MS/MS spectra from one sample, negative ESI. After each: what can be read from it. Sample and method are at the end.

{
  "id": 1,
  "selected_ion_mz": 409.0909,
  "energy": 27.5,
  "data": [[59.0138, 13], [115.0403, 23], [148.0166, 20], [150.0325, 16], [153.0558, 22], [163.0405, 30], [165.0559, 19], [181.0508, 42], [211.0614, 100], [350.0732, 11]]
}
C16H22ClO10-; most likely C16H22O10 as [M+Cl]-. No structure assigned. Estimated probability 0.79.
Annotated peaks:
  m/z 59.0138 C2H3O2-
  m/z 115.0403 C5H7O3-
  m/z 150.0325 C8H6O3-•
  m/z 153.0558 C8H9O3-
  m/z 163.0405 C9H7O3-
  m/z 165.0559 C9H9O3-
  m/z 181.0508 C9H9O4-
  m/z 211.0614 C10H11O5-

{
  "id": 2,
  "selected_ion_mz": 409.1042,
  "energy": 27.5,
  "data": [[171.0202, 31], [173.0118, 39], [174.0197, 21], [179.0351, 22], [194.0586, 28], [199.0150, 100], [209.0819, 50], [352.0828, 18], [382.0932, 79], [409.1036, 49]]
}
Precursor loses HCN to 382.0932. Formula candidates: C21H17N2O7- 0.69. Top candidate: [M-H]- of C21H18N2O7. Under C21H17N2O7-: assigned ions: 382.0932 C20H16NO7-, 352.0828 C19H14NO6-, 179.0351 C9H7O4-.

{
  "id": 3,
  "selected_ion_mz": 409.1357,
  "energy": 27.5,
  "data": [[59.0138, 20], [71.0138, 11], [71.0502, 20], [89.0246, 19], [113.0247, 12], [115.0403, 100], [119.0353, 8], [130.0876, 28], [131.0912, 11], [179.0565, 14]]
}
C16H25O12-; most likely C16H26O12 as [M-H]-. No structure assigned. Estimated probability 0.83.
Annotated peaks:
  m/z 59.0138 C2H3O2-
  m/z 71.0138 C3H3O2-
  m/z 71.0502 C4H7O-
  m/z 89.0246 C3H5O3-
  m/z 113.0247 C5H5O3-
  m/z 115.0403 C5H7O3-
  m/z 119.0353 C4H7O4-
  m/z 179.0565 C6H11O6-

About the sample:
Source given for the study: Clematis chinensis
MS platform: Q Exactive
Title: Reference metabolome of Clematis chinensis, several tissues, redundant spectra removed
